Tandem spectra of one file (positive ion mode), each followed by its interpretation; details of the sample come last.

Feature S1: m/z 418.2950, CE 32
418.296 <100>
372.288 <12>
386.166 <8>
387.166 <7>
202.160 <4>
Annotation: Ion formula probably C25H40NO4+. tR 760 s.

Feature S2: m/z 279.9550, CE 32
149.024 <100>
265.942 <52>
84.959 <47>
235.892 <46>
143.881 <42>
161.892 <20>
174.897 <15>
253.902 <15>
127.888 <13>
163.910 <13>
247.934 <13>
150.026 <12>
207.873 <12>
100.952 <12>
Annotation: Likely inorganic or metal-containing ion. Estimated probability 0.80. tR 760 s.

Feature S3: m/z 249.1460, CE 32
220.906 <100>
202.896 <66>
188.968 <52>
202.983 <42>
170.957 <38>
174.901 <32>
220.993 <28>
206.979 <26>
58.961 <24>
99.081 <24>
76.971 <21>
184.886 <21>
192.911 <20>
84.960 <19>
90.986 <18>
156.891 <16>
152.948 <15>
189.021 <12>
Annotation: Ion formula C13H22NaO3+; adduct and structure open. Another ion of the same compound would help confirm this. The spectrum may be mixed. tR 761 s.

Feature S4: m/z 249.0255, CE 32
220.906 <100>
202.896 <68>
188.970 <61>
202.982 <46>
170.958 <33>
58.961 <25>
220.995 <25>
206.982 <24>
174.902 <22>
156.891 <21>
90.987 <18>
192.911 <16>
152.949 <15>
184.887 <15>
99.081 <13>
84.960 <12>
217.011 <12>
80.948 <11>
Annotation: Likely inorganic or metal-containing ion. Estimated probability 0.80. The spectrum may be mixed. tR 761 s.

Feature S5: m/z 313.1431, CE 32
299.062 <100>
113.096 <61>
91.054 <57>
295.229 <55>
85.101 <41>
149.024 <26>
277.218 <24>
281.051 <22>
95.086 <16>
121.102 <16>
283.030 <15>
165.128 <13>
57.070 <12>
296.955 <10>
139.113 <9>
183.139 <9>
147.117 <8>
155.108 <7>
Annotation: Fragments with one fitting formula: 147.117 C11H15+, 113.096 C7H13O+, 95.086 C7H11+, 91.054 C7H7+, 85.101 C6H13+, 57.070 C4H9+. Possible markers: 91.054 (benzyl or tropylium). The spectrum may be mixed. tR 762 s.

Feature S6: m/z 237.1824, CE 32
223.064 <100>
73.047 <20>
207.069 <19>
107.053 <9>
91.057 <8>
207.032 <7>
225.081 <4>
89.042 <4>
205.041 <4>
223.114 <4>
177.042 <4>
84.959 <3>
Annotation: Likely siloxane background ion. Estimated probability 0.95. The spectrum may be mixed. tR 763 s.

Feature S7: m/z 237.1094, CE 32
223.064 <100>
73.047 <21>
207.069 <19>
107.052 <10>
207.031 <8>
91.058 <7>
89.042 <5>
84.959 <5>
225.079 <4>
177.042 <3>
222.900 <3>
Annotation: Likely siloxane background ion. Estimated probability 0.95. The spectrum may be mixed. tR 763 s.

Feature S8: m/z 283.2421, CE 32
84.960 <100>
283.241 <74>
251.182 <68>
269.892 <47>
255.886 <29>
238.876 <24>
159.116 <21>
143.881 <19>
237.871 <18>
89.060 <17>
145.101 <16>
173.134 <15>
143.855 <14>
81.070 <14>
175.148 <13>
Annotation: Ion formula C21H31+; adduct and structure open. This scan alone may not settle the call. Some main peaks are unassigned, so the spectrum may be mixed. The spectrum may be mixed. tR 763 s.

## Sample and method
Acquired on: Thermo Q Exactive HF-X Orbitrap
Preparation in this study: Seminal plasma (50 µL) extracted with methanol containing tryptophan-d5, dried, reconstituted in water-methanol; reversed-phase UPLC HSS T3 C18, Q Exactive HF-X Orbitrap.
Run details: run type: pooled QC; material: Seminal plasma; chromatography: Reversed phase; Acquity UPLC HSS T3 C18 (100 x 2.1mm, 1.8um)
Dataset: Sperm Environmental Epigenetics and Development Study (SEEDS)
